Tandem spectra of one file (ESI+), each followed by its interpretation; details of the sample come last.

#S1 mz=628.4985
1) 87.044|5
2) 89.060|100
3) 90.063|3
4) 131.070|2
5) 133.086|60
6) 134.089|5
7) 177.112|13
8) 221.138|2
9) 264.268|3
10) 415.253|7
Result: Tentatively CCCCCCCCCCCCCCOCCOCCOCCOCCOCCOCCOCCOCCOCCO or a related isomer (C32H66O10, [M+NH4]+). Confidence 0.65. Retention 389 s.
Fragment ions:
- m/z 415.253 C18H39O10+
- m/z 177.112 C8H17O4+
- m/z 133.086 C6H13O3+
- m/z 89.060 C4H9O2+
- m/z 87.044 C4H7O2+
Candidates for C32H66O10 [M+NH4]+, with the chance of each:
- CCCCCCCCCCCCCCOCCOCCOCCOCCOCCOCCOCCOCCOCCO (65%)
- not listed (35%)

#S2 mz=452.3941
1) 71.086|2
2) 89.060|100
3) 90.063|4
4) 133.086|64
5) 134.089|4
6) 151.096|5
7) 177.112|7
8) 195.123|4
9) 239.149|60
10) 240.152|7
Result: Likely CCCCCCCCCCCCCCOCCOCCOCCOCCOCCO or a close isomer (C24H50O6, [M+NH4]+). Class: Organooxygen compounds. Confidence 0.75. Retention 393 s.
Fragment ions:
- m/z 239.149 C10H23O6+
- m/z 151.096 C6H15O4+
Candidates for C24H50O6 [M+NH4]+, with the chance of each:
- CCCCCCCCCCCCCCOCCOCCOCCOCCOCCO (75%)
- not listed (25%)

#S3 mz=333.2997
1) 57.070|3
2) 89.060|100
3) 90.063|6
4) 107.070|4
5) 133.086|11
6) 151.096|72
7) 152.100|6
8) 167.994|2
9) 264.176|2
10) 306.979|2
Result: Tentatively 2-[2-(2-tridecoxyethoxy)ethoxy]ethanol, CCCCCCCCCCCCCOCCOCCOCCO or a related isomer (C19H40O4, [M+H]+). Confidence 0.70. Retention 377 s.
Fragment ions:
- m/z 151.096 C6H15O4+
Candidates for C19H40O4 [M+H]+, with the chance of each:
- 2-[2-(2-tridecoxyethoxy)ethoxy]ethanol, CCCCCCCCCCCCCOCCOCCOCCO (70%)
- not listed (30%)

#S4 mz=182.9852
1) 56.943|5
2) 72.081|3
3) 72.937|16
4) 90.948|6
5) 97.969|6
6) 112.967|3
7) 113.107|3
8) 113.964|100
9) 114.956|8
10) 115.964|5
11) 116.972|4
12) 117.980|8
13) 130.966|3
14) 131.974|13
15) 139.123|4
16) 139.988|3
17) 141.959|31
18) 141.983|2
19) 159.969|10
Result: Reads as inorganic or metal-containing ion. Confidence 0.80. Retention 382 s.

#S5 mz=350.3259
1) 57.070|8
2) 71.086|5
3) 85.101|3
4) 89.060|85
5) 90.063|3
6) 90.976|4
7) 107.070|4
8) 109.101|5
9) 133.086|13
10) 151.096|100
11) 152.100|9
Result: Tentatively 2-[2-(2-tridecoxyethoxy)ethoxy]ethanol, CCCCCCCCCCCCCOCCOCCOCCO or a related isomer (C19H40O4, [M+NH4]+). Confidence 0.50. Retention 376 s.
Fragment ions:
- m/z 151.096 C6H15O4+
- m/z 109.101 C8H13+
- m/z 107.070 C4H11O3+
- m/z 71.086 C5H11+
- m/z 57.070 C4H9+
Candidates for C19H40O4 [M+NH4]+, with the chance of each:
- 2-[2-(2-tridecoxyethoxy)ethoxy]ethanol, CCCCCCCCCCCCCOCCOCCOCCO (50%)
- 2-[2-(2-tridecan-2-yloxyethoxy)ethoxy]ethanol, CCCCCCCCCCCC(C)OCCOCCOCCO (9%)
- not listed (41%)

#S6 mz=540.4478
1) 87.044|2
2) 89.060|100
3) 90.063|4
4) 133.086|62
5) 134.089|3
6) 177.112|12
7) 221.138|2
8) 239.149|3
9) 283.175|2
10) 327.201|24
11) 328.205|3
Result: Tentatively CCCCCCCCCCCCCCOCCOCCOCCOCCOCCOCCOCCO or a related isomer (C28H58O8, [M+NH4]+). Confidence 0.60. Retention 390 s.
Fragment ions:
- m/z 327.201 C14H31O8+
Candidates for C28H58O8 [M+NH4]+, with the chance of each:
- CCCCCCCCCCCCCCOCCOCCOCCOCCOCCOCCOCCO (60%)
- not listed (40%)

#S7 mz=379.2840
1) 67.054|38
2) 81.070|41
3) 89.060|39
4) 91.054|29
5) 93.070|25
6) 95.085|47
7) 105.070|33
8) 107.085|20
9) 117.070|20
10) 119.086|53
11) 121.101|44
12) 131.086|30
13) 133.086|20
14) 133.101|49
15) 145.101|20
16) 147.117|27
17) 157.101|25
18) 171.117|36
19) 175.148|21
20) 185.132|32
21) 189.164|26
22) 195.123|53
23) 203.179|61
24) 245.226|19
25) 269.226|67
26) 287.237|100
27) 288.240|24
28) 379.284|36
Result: C23H39O4+; most likely C23H38O4 as [M+H]+. No structure assigned. Confidence 0.98. Retention 374 s.
Fragment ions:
- m/z 379.284 C23H39O4+ (precursor)
- m/z 287.237 C20H31O+ (C3H8O3 lost)
- m/z 269.226 C20H29+
- m/z 245.226 C18H29+
- m/z 203.179 C15H23+
- m/z 189.164 C14H21+
- m/z 185.132 C14H17+
- m/z 175.148 C13H19+
- m/z 171.117 C13H15+
- m/z 157.101 C12H13+
- m/z 147.117 C11H15+
- m/z 145.101 C11H13+
- m/z 133.101 C10H13+
- m/z 131.086 C10H11+
- m/z 121.101 C9H13+
- m/z 119.086 C9H11+
- m/z 117.070 C9H9+
- m/z 107.085 C8H11+
- m/z 105.070 C8H9+
- m/z 95.085 C7H11+
- m/z 93.070 C7H9+
- m/z 91.054 C7H7+
- m/z 81.070 C6H9+
- m/z 67.054 C5H7+

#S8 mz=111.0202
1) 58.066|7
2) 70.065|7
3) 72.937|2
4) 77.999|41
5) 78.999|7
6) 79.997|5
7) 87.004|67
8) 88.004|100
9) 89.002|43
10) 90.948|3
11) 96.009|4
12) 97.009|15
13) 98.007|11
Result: No confident formula. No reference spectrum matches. Retention 373 s.

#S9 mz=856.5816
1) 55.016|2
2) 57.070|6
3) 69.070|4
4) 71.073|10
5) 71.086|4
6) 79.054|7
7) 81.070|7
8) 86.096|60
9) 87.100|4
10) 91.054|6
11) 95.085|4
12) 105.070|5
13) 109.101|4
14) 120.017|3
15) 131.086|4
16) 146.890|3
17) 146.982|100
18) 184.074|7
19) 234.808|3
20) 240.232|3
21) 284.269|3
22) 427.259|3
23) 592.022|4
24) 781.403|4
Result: Likely the lipid PC 40:6 (C48H84NO8P, [M+Na]+). Confidence 0.90. Retention 378 s.
Fragment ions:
- m/z 146.982 C2H5NaO4P+
- m/z 131.086 C10H11+
- m/z 109.101 C8H13+
- m/z 105.070 C8H9+
- m/z 95.085 C7H11+
- m/z 91.054 C7H7+
- m/z 86.096 C5H12N+
- m/z 81.070 C6H9+
- m/z 79.054 C6H7+
- m/z 71.086 C5H11+
- m/z 57.070 C4H9+

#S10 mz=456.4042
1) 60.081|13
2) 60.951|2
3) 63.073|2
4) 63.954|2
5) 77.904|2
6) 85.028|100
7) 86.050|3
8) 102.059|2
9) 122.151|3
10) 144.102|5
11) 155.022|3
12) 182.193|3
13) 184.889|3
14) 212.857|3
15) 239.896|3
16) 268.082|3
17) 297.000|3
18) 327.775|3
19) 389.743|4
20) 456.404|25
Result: Ion formula probably C27H54NO4+. A better scan would help confirm this. Confidence 0.79. Retention 374 s.
Fragment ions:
- m/z 456.404 C27H54NO4+ (precursor)
- m/z 144.102 C7H14NO2+
- m/z 85.028 C4H5O2+
- m/z 60.081 C3H10N+

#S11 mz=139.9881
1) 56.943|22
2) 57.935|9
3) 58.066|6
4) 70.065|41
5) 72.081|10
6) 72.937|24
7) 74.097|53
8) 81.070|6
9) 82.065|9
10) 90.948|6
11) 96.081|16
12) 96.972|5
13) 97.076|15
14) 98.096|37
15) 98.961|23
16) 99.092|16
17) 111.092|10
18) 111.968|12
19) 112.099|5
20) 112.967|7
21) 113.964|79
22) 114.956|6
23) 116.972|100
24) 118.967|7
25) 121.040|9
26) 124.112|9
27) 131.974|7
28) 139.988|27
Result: Reads as inorganic or metal-containing ion. A better scan would help confirm this. Confidence 0.78. Retention 371 s.

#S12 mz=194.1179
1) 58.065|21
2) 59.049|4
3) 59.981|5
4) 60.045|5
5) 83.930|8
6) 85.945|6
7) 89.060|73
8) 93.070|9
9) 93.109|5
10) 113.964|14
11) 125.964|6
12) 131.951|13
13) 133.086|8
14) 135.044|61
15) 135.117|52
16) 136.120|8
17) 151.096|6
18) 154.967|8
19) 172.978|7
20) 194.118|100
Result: Ion formula probably C11H16NO2+. Confidence 0.80. Retention 376 s.
Fragment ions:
- m/z 194.118 C11H16NO2+ (precursor)
- m/z 135.117 C10H15+ (CHNO2 lost)
- m/z 135.044 C8H7O2+ (C3H9N lost)
- m/z 93.070 C7H9+
- m/z 60.045 C2H6NO+
- m/z 59.049 C3H7O+
- m/z 58.065 C3H8N+
Candidates, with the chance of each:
- (3-carboxyphenyl)methyl-trimethylazanium, C[N+](C)(C)Cc1cccc(C(=O)O)c1 as [M]+ (30%)
- (4-carboxyphenyl)methyl-trimethylazanium, C[N+](C)(C)Cc1ccc(C(=O)O)cc1 as [M]+ (17%)
- 1,3-Benzodioxolylbutanamine, CCC(N)Cc1ccc2c(c1)OCO2 as [M+H]+ (7%)
- not listed (46%)

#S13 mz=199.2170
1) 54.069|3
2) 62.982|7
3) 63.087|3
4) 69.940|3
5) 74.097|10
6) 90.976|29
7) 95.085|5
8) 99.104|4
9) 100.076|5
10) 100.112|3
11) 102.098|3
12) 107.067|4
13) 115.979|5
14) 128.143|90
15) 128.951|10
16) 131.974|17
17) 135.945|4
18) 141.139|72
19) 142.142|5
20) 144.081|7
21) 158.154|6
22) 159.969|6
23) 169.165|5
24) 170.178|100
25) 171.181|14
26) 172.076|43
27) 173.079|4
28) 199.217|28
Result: Low-mass fragments fit 141.139 C8H17N2+, 128.143 C8H18N+, 74.097 C4H12N+. Tentative formulas, best first: C12H27N2+ 0.29. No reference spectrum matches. Retention 392 s.

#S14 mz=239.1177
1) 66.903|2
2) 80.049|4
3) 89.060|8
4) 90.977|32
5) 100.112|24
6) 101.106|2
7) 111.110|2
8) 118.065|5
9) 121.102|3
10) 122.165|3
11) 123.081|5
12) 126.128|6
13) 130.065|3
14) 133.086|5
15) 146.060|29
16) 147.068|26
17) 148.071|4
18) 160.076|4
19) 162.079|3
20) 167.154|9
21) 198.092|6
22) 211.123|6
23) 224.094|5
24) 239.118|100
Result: C15H15N2O+; most likely C15H14N2O as [M+H]+. No structure assigned. A better scan would help confirm this. Confidence 0.86. Retention 385 s.
Fragment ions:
- m/z 239.118 C15H15N2O+ (precursor)
- m/z 224.094 C14H12N2O+•
- m/z 211.123 C14H15N2+ (CO lost)
- m/z 198.092 C13H12NO+ (C2H3N lost)
- m/z 160.076 C10H10NO+ (C5H5N lost)
- m/z 147.068 C9H9NO+•
- m/z 146.060 C9H8NO+ (C6H7N lost)
- m/z 130.065 C9H8N+
- m/z 123.081 C8H11O+
- m/z 118.065 C8H8N+
- m/z 80.049 C5H6N+
Candidates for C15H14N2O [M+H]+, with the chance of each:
- 1-methyl-3-(pyridin-4-ylmethyl)-3H-indol-2-one, CN1C(=O)C(Cc2ccncc2)c2ccccc21 (9%)
- 1-methyl-3-(pyridin-3-ylmethyl)-3H-indol-2-one, CN1C(=O)C(Cc2cccnc2)c2ccccc21 (3%)
- not listed (88%)

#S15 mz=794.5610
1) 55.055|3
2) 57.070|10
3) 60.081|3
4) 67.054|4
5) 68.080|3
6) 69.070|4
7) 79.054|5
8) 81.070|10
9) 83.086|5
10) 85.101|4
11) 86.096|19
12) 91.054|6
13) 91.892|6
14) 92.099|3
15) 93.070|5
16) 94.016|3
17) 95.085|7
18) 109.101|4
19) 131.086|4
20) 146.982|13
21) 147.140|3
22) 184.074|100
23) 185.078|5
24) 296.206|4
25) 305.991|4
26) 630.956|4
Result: Ion formula probably C45H79NO8P+. The selected precursor is its M+2 isotope peak. Confidence 0.55. Retention 386 s.

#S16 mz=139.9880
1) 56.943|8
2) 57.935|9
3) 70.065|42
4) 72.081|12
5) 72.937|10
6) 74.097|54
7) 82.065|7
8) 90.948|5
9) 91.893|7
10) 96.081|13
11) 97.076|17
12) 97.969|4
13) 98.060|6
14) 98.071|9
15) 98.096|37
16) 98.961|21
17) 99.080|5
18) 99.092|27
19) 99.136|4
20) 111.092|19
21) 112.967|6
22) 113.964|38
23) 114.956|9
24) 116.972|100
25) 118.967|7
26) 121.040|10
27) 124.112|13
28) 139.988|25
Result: Reads as inorganic or metal-containing ion. A better scan would help confirm this. Confidence 0.78. Retention 393 s.

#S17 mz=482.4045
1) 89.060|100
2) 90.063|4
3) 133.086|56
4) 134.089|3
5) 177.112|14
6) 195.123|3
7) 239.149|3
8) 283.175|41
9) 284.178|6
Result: C25H56NO7+; most likely C25H52O7 as [M+NH4]+. No structure assigned. Confidence 0.88. Retention 374 s.
Fragment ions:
- m/z 283.175 C12H27O7+
Candidates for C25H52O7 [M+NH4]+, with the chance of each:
- CCCCCCCCCCCCCOCCOCCOCCOCCOCCOCCO (27%)
- CCCCCCCCCCCC(C)OCCOCCOCCOCCOCCOCCO (in silico) (8%)
- not listed (65%)

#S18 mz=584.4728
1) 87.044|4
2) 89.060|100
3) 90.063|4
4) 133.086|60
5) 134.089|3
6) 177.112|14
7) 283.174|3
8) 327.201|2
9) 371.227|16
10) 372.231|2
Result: Tentatively CCCCCCCCCCCCCCOCCOCCOCCOCCOCCOCCOCCOCCO or a related isomer (C30H62O9, [M+NH4]+). Confidence 0.60. Retention 390 s.
Fragment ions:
- m/z 371.227 C16H35O9+
- m/z 177.112 C8H17O4+
- m/z 133.086 C6H13O3+
- m/z 89.060 C4H9O2+
Candidates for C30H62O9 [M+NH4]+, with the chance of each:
- CCCCCCCCCCCCCCOCCOCCOCCOCCOCCOCCOCCOCCO (60%)
- not listed (40%)

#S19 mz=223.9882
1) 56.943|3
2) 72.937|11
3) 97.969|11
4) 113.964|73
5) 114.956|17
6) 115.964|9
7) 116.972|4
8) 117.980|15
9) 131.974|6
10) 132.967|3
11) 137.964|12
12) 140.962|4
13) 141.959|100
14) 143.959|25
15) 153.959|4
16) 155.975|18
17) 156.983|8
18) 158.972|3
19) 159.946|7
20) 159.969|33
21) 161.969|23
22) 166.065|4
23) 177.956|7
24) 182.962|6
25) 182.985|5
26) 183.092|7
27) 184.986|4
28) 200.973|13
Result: Reads as inorganic or metal-containing ion. Confidence 0.80. Retention 375 s.

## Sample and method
Source: Mus sp.
Mass spectrometer: Q Exactive
Material: small intestine lumen contents
Data set: Mice GI lumen contents
Tags: Metabolomics, Mice, Mice GI contents
